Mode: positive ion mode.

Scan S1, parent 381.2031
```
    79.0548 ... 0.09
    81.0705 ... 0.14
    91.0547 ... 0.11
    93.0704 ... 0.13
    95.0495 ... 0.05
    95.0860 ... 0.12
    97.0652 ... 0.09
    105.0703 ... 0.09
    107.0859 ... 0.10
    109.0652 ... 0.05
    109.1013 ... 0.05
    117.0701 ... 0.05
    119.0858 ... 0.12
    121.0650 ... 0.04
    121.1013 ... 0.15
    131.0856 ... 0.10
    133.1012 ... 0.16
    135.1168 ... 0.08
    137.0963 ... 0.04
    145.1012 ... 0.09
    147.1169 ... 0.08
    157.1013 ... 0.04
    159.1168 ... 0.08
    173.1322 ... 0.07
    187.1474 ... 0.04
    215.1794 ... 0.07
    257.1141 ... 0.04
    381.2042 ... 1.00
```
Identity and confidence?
Likely formula C22H30O4 ([M+Na]+, ion C22H30NaO4+). Observed at 9.4 min.
Assigned peaks: 381.2042 = C22H30NaO4+ (precursor); 257.1141 = C14H18NaO3+; 215.1794 = C16H23+; 187.1474 = C14H19+; 173.1322 = C13H17+; 159.1168 = C12H15+; 157.1013 = C12H13+; 147.1169 = C11H15+; 137.0963 = C9H13O+; 135.1168 = C10H15+; 121.0650 = C8H9O+; 119.0858 = C9H11+; 117.0701 = C9H9+; 109.1013 = C8H13+; 109.0652 = C7H9O+; 107.0859 = C8H11+; 105.0703 = C8H9+; 97.0652 = C6H9O+; 95.0860 = C7H11+; 95.0495 = C6H7O+; 93.0704 = C7H9+; 91.0547 = C7H7+; 81.0705 = C6H9+; 79.0548 = C6H7+

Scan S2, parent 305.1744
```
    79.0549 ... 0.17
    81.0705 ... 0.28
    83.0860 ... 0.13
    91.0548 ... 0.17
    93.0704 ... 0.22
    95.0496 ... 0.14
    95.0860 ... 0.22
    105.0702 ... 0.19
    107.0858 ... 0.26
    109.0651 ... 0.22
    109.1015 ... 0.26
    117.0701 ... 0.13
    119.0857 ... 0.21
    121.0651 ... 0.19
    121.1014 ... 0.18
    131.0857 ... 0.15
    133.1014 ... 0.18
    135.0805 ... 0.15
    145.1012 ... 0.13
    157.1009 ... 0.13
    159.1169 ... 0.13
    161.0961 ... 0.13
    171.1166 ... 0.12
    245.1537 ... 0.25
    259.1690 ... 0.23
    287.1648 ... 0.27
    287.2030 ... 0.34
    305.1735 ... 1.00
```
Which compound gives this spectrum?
Composition C18H25O4+; not identified further. Observed at 9.4 min.
Assigned peaks: 305.1735 = C18H25O4+ (precursor); 287.1648 = C18H23O3+; 259.1690 = C17H23O2+; 245.1537 = C16H21O2+; 171.1166 = C13H15+; 161.0961 = C11H13O+; 159.1169 = C12H15+; 157.1009 = C12H13+; 135.0805 = C9H11O+; 121.0651 = C8H9O+; 119.0857 = C9H11+; 117.0701 = C9H9+; 109.1015 = C8H13+; 109.0651 = C7H9O+; 107.0858 = C8H11+; 105.0702 = C8H9+; 95.0860 = C7H11+; 95.0496 = C6H7O+; 93.0704 = C7H9+; 91.0548 = C7H7+; 83.0860 = C6H11+; 81.0705 = C6H9+; 79.0549 = C6H7+

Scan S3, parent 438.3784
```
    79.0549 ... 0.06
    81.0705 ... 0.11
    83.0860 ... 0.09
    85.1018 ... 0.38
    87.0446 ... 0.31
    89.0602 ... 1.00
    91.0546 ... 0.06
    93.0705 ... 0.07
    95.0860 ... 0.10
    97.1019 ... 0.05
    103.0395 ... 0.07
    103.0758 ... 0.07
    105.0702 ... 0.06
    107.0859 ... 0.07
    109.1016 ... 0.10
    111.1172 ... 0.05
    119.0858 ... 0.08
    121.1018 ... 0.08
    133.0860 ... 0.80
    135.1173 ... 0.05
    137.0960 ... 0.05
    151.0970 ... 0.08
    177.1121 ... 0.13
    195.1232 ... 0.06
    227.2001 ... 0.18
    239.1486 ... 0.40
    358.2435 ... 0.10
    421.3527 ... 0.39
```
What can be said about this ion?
Likely formula C23H48O6 ([M+NH4]+, ion C23H52NO6+). Observed at 10.8 min.
Ranked candidates for C23H48O6 [M+NH4]+: 2-[2-[2-[2-(2-tridecoxyethoxy)ethoxy]ethoxy]ethoxy]ethanol, CCCCCCCCCCCCCOCCOCCOCCOCCOCCO, p=0.38; CCCCCCCCC(CCCC)OCCOCCOCCOCCOCCO, p=0.05; other, p=0.57
Assigned peaks: 421.3527 = C23H49O6+; 239.1486 = C10H23O6+; 227.2001 = C14H27O2+; 195.1232 = C8H19O5+; 151.0970 = C6H15O4+; 137.0960 = C9H13O+; 135.1173 = C10H15+; 119.0858 = C9H11+; 111.1172 = C8H15+; 109.1016 = C8H13+; 107.0859 = C8H11+; 105.0702 = C8H9+; 103.0758 = C5H11O2+; 103.0395 = C4H7O3+; 97.1019 = C7H13+; 95.0860 = C7H11+; 93.0705 = C7H9+; 91.0546 = C7H7+; 87.0446 = C4H7O2+; 85.1018 = C6H13+; 83.0860 = C6H11+; 81.0705 = C6H9+; 79.0549 = C6H7+

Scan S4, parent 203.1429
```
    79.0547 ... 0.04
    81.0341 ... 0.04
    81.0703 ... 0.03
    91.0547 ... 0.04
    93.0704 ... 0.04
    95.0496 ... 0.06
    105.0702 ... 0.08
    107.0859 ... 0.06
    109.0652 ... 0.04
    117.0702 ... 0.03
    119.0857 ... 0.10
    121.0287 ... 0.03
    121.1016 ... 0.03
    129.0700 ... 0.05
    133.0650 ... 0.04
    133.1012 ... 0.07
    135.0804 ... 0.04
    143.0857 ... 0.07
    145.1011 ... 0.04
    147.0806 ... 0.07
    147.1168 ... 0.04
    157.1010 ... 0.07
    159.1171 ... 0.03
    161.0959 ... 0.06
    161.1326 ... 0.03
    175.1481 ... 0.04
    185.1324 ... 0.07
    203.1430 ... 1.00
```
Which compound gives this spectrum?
Precursor loses H2O to 185.1324, C3H6 to 161.0959, C2H6O to 157.1010, C4H8 to 147.0806. Fragments with one fitting formula: 161.1326 C12H17+, 159.1171 C12H15+, 157.1010 C12H13+, 147.1168 C11H15+, 143.0857 C11H11+, 135.0804 C9H11O+, 129.0700 C10H9+, 119.0857 C9H11+, 117.0702 C9H9+, 109.0652 C7H9O+, 107.0859 C8H11+, 105.0702 C8H9+, 95.0496 C6H7O+, 93.0704 C7H9+, 91.0547 C7H7+, 81.0703 C6H9+, 81.0341 C5H5O+, 79.0547 C6H7+. No confident formula. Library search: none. Observed at 10.1 min.

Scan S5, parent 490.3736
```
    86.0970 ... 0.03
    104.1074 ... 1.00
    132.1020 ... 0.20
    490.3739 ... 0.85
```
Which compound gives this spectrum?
Likely LDGCC 16:0, CCCCCCCCCCCCCCCC(=O)OCC(O)COC(OCC[N+](C)(C)C)C(=O)[O-] or a close isomer (C26H51NO7, [M+H]+). Observed at 10.7 min.
Ranked candidates for C26H51NO7 [M+H]+: LDGCC 16:0, CCCCCCCCCCCCCCCC(=O)OCC(O)COC(OCC[N+](C)(C)C)C(=O)[O-], p=0.84; other, p=0.16
Assigned peaks: 490.3739 = C26H52NO7+ (precursor); 132.1020 = C6H14NO2+; 104.1074 = C5H14NO+

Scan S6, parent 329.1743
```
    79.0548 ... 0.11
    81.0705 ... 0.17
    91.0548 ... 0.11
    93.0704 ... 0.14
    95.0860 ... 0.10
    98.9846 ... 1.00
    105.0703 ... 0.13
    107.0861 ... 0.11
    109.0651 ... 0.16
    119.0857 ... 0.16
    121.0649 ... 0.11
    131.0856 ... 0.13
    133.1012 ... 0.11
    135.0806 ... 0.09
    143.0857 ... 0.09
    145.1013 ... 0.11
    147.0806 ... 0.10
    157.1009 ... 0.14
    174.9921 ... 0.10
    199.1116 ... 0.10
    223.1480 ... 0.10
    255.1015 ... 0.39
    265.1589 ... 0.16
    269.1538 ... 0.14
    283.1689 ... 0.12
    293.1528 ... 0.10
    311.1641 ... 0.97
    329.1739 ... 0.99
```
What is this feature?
Composition C20H25O4+; not identified further. Observed at 9.3 min.
Assigned peaks: 329.1739 = C20H25O4+ (precursor); 311.1641 = C20H23O3+; 293.1528 = C20H21O2+; 283.1689 = C19H23O2+; 269.1538 = C18H21O2+; 265.1589 = C19H21O+; 255.1015 = C16H15O3+; 223.1480 = C17H19+; 199.1116 = C14H15O+; 157.1009 = C12H13+; 147.0806 = C10H11O+; 143.0857 = C11H11+; 135.0806 = C9H11O+; 121.0649 = C8H9O+; 119.0857 = C9H11+; 109.0651 = C7H9O+; 107.0861 = C8H11+; 105.0703 = C8H9+; 95.0860 = C7H11+; 93.0704 = C7H9+; 91.0548 = C7H7+; 81.0705 = C6H9+; 79.0548 = C6H7+

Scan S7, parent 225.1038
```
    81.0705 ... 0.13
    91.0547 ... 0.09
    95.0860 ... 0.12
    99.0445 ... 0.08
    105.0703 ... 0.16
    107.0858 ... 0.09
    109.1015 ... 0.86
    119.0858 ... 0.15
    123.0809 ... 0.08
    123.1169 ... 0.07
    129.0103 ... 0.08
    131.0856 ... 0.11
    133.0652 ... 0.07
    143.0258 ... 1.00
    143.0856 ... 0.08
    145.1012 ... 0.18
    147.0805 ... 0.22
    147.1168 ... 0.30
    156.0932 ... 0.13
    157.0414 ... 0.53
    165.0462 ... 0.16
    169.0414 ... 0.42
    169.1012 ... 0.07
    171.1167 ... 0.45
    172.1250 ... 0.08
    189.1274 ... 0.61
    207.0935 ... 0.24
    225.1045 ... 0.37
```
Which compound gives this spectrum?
Likely formula C13H17ClO ([M+H]+, ion C13H18ClO+). Observed at 10.2 min.
Assigned peaks: 225.1045 = C13H18ClO+ (precursor); 207.0935 = C13H16Cl+; 189.1274 = C13H17O+; 171.1167 = C13H15+; 169.0414 = C9H10ClO+; 165.0462 = C10H10Cl+; 157.0414 = C8H10ClO+; 147.1168 = C11H15+; 147.0805 = C10H11O+; 143.0856 = C11H11+; 143.0258 = C7H8ClO+; 133.0652 = C9H9O+; 129.0103 = C6H6ClO+; 123.1169 = C9H15+; 123.0809 = C8H11O+; 119.0858 = C9H11+; 109.1015 = C8H13+; 107.0858 = C8H11+; 105.0703 = C8H9+; 95.0860 = C7H11+; 91.0547 = C7H7+; 81.0705 = C6H9+

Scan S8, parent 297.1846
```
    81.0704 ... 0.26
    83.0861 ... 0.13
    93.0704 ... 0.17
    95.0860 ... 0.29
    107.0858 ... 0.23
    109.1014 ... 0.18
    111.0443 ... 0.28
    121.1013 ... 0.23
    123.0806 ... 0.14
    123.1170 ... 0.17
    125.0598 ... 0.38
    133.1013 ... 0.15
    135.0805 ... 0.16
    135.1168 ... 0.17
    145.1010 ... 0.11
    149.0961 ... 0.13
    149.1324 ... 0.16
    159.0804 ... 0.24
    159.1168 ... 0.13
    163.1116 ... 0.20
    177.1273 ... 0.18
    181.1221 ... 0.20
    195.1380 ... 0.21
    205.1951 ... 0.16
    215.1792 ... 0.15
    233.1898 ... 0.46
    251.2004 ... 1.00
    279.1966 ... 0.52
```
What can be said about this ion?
Best ion formula, uncertain: C20H25O2+. Observed at 9.6 min.
Assigned peaks: 215.1792 = C16H23+; 195.1380 = C12H19O2+; 181.1221 = C11H17O2+; 177.1273 = C12H17O+; 163.1116 = C11H15O+; 159.1168 = C12H15+; 159.0804 = C11H11O+; 149.1324 = C11H17+; 149.0961 = C10H13O+; 135.1168 = C10H15+; 135.0805 = C9H11O+; 125.0598 = C7H9O2+; 123.1170 = C9H15+; 123.0806 = C8H11O+; 111.0443 = C6H7O2+; 109.1014 = C8H13+; 107.0858 = C8H11+; 95.0860 = C7H11+; 93.0704 = C7H9+; 83.0861 = C6H11+; 81.0704 = C6H9+

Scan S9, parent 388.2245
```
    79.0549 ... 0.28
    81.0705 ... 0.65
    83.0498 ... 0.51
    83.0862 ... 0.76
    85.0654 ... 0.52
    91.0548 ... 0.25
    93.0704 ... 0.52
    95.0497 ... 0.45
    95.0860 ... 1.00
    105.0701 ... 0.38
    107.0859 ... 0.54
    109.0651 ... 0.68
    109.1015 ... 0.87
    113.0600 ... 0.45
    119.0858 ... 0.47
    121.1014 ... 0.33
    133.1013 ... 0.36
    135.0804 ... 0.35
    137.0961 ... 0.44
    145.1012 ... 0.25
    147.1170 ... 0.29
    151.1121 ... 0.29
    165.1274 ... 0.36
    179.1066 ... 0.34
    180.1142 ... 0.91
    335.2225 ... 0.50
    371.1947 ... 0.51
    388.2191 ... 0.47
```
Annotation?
Fragments with one fitting formula: 165.1274 C11H17O+, 151.1121 C10H15O+, 147.1170 C11H15+, 137.0961 C9H13O+, 135.0804 C9H11O+, 119.0858 C9H11+, 113.0600 C6H9O2+, 109.1015 C8H13+, 109.0651 C7H9O+, 107.0859 C8H11+, 105.0701 C8H9+, 95.0860 C7H11+, 95.0497 C6H7O+, 93.0704 C7H9+, 91.0548 C7H7+, 85.0654 C5H9O+, 83.0862 C6H11+, 83.0498 C5H7O+, 81.0705 C6H9+, 79.0549 C6H7+. No confident formula. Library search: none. Observed at 10.3 min.

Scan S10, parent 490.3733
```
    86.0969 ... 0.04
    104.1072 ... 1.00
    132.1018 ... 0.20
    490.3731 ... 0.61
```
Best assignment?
Likely LDGCC 16:0, CCCCCCCCCCCCCCCC(=O)OCC(O)COC(OCC[N+](C)(C)C)C(=O)[O-] or a close isomer (C26H51NO7, [M+H]+). Observed at 10.3 min.
Ranked candidates for C26H51NO7 [M+H]+: LDGCC 16:0, CCCCCCCCCCCCCCCC(=O)OCC(O)COC(OCC[N+](C)(C)C)C(=O)[O-], p=0.84; other, p=0.16
Assigned peaks: 490.3731 = C26H52NO7+ (precursor); 132.1018 = C6H14NO2+; 104.1072 = C5H14NO+

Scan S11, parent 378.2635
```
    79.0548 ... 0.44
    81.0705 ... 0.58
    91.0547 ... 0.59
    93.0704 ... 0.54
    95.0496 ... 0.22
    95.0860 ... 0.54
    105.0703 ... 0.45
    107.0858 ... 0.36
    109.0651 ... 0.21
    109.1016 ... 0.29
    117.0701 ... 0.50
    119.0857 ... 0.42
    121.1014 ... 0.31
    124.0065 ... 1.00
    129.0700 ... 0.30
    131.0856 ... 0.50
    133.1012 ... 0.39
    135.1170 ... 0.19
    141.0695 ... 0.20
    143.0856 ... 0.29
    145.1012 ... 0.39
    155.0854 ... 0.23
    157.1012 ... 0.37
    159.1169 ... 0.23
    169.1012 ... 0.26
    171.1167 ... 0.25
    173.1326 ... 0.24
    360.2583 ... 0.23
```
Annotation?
Likely formula C22H32O4 ([M+NH4]+, ion C22H36NO4+). Observed at 10.0 min.
Ranked candidates for C22H32O4 [M+NH4]+: Iloprost, CC#CCC(C)C(O)C=CC1C(O)CC2CC(=CCCCC(=O)O)CC21, p=0.48; other, p=0.52
Assigned peaks: 173.1326 = C13H17+; 171.1167 = C13H15+; 169.1012 = C13H13+; 159.1169 = C12H15+; 157.1012 = C12H13+; 155.0854 = C12H11+; 143.0856 = C11H11+; 141.0695 = C11H9+; 135.1170 = C10H15+; 129.0700 = C10H9+; 119.0857 = C9H11+; 117.0701 = C9H9+; 109.1016 = C8H13+; 109.0651 = C7H9O+; 107.0858 = C8H11+; 105.0703 = C8H9+; 95.0860 = C7H11+; 95.0496 = C6H7O+; 93.0704 = C7H9+; 91.0547 = C7H7+; 81.0705 = C6H9+; 79.0548 = C6H7+

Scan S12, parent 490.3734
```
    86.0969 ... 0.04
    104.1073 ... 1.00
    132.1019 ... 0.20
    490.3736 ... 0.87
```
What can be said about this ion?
Likely LDGCC 16:0, CCCCCCCCCCCCCCCC(=O)OCC(O)COC(OCC[N+](C)(C)C)C(=O)[O-] or a close isomer (C26H51NO7, [M+H]+). Observed at 10.5 min.
Ranked candidates for C26H51NO7 [M+H]+: LDGCC 16:0, CCCCCCCCCCCCCCCC(=O)OCC(O)COC(OCC[N+](C)(C)C)C(=O)[O-], p=0.84; other, p=0.16
Assigned peaks: 490.3736 = C26H52NO7+ (precursor); 132.1019 = C6H14NO2+; 104.1073 = C5H14NO+

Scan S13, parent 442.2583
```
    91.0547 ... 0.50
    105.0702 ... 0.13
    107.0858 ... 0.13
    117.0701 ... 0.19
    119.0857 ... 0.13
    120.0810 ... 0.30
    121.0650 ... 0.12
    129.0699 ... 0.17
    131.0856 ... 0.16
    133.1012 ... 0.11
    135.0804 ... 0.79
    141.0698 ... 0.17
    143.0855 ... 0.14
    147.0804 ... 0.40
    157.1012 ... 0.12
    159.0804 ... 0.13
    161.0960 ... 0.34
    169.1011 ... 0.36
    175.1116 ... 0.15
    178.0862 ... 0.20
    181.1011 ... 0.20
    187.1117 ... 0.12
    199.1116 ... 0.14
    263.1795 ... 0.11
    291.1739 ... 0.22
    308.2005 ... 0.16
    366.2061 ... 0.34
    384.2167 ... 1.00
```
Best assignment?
Best ion formula, uncertain: C26H36NO5+. Observed at 10.5 min.
Assigned peaks: 384.2167 = C23H30NO4+; 366.2061 = C23H28NO3+; 308.2005 = C21H26NO+; 291.1739 = C21H23O+; 263.1795 = C20H23+; 199.1116 = C14H15O+; 187.1117 = C13H15O+; 181.1011 = C14H13+; 178.0862 = C10H12NO2+; 175.1116 = C12H15O+; 169.1011 = C13H13+; 161.0960 = C11H13O+; 159.0804 = C11H11O+; 157.1012 = C12H13+; 147.0804 = C10H11O+; 143.0855 = C11H11+; 141.0698 = C11H9+; 135.0804 = C9H11O+; 129.0699 = C10H9+; 121.0650 = C8H9O+; 120.0810 = C8H10N+; 119.0857 = C9H11+; 117.0701 = C9H9+; 107.0858 = C8H11+; 105.0702 = C8H9+; 91.0547 = C7H7+

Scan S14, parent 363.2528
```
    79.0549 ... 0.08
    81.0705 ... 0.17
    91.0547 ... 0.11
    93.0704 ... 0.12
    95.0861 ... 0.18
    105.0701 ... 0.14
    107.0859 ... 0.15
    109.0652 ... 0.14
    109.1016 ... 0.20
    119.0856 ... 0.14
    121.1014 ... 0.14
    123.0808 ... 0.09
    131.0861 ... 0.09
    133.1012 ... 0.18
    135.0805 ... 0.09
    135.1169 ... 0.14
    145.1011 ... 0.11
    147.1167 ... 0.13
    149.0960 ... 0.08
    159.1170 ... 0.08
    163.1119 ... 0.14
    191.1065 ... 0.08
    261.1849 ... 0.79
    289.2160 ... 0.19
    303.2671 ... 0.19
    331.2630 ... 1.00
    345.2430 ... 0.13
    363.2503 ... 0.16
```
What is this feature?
Composition C22H35O4+; not identified further. Observed at 10.7 min.
Assigned peaks: 363.2503 = C22H35O4+ (precursor); 345.2430 = C22H33O3+; 289.2160 = C19H29O2+; 261.1849 = C17H25O2+; 191.1065 = C12H15O2+; 163.1119 = C11H15O+; 159.1170 = C12H15+; 149.0960 = C10H13O+; 147.1167 = C11H15+; 135.1169 = C10H15+; 135.0805 = C9H11O+; 123.0808 = C8H11O+; 119.0856 = C9H11+; 109.1016 = C8H13+; 109.0652 = C7H9O+; 107.0859 = C8H11+; 105.0701 = C8H9+; 95.0861 = C7H11+; 93.0704 = C7H9+; 91.0547 = C7H7+; 81.0705 = C6H9+; 79.0549 = C6H7+

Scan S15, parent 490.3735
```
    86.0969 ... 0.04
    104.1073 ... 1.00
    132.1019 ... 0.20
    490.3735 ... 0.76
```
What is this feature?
Likely LDGCC 16:0, CCCCCCCCCCCCCCCC(=O)OCC(O)COC(OCC[N+](C)(C)C)C(=O)[O-] or a close isomer (C26H51NO7, [M+H]+). Observed at 10.6 min.
Ranked candidates for C26H51NO7 [M+H]+: LDGCC 16:0, CCCCCCCCCCCCCCCC(=O)OCC(O)COC(OCC[N+](C)(C)C)C(=O)[O-], p=0.84; other, p=0.16
Assigned peaks: 490.3735 = C26H52NO7+ (precursor); 132.1019 = C6H14NO2+; 104.1073 = C5H14NO+

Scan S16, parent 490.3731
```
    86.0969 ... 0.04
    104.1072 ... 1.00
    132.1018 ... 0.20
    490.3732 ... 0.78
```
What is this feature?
Likely LDGCC 16:0, CCCCCCCCCCCCCCCC(=O)OCC(O)COC(OCC[N+](C)(C)C)C(=O)[O-] or a close isomer (C26H51NO7, [M+H]+). Observed at 10.4 min.
Ranked candidates for C26H51NO7 [M+H]+: LDGCC 16:0, CCCCCCCCCCCCCCCC(=O)OCC(O)COC(OCC[N+](C)(C)C)C(=O)[O-], p=0.84; other, p=0.16
Assigned peaks: 490.3732 = C26H52NO7+ (precursor); 132.1018 = C6H14NO2+; 104.1072 = C5H14NO+

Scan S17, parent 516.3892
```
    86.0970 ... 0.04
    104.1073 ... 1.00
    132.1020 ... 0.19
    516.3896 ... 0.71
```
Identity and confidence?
Best ion formula, uncertain: C28H54NO7+. Observed at 10.7 min.
Assigned peaks: 516.3896 = C28H54NO7+ (precursor); 132.1020 = C6H14NO2+; 104.1073 = C5H14NO+

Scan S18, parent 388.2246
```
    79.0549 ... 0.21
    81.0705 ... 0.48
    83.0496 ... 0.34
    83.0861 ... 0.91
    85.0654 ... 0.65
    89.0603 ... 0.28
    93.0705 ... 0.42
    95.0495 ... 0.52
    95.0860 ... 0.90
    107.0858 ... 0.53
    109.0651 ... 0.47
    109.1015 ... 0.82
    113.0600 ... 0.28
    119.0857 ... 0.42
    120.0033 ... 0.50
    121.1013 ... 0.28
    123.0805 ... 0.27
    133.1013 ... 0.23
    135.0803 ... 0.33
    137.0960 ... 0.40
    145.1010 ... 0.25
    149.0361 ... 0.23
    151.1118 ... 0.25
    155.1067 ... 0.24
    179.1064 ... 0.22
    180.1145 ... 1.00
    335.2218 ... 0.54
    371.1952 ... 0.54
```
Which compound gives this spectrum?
Fragments with one fitting formula: 155.1067 C9H15O2+, 151.1118 C10H15O+, 137.0960 C9H13O+, 135.0803 C9H11O+, 123.0805 C8H11O+, 119.0857 C9H11+, 113.0600 C6H9O2+, 109.1015 C8H13+, 109.0651 C7H9O+, 107.0858 C8H11+, 95.0860 C7H11+, 95.0495 C6H7O+, 93.0705 C7H9+, 89.0603 C4H9O2+, 85.0654 C5H9O+, 83.0861 C6H11+, 83.0496 C5H7O+, 81.0705 C6H9+, 79.0549 C6H7+. Candidate ion formulas, none certain: C18H34N3O4S+ 0.43. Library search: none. Observed at 10.5 min.

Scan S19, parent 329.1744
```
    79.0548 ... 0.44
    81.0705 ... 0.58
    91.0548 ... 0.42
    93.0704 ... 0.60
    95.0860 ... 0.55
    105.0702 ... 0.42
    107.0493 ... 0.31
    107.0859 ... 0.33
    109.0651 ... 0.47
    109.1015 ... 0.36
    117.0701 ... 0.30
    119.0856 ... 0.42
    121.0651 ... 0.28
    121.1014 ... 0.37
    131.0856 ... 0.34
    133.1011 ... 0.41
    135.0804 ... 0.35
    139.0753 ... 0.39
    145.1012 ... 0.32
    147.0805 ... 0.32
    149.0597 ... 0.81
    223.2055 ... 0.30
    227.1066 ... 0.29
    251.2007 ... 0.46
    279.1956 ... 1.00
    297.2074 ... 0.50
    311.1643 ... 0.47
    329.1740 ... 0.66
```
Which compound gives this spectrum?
Composition C20H25O4+; not identified further. Observed at 10.1 min.
Assigned peaks: 329.1740 = C20H25O4+ (precursor); 311.1643 = C20H23O3+; 227.1066 = C15H15O2+; 149.0597 = C9H9O2+; 147.0805 = C10H11O+; 139.0753 = C8H11O2+; 135.0804 = C9H11O+; 121.0651 = C8H9O+; 119.0856 = C9H11+; 117.0701 = C9H9+; 109.1015 = C8H13+; 109.0651 = C7H9O+; 107.0859 = C8H11+; 107.0493 = C7H7O+; 105.0702 = C8H9+; 95.0860 = C7H11+; 93.0704 = C7H9+; 91.0548 = C7H7+; 81.0705 = C6H9+; 79.0548 = C6H7+

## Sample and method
Source given for the study: environmental samples
MS platform: Q Exactive
Material: seawater dissolved organic matter
Method: IODA acquisition, positive mode
Project: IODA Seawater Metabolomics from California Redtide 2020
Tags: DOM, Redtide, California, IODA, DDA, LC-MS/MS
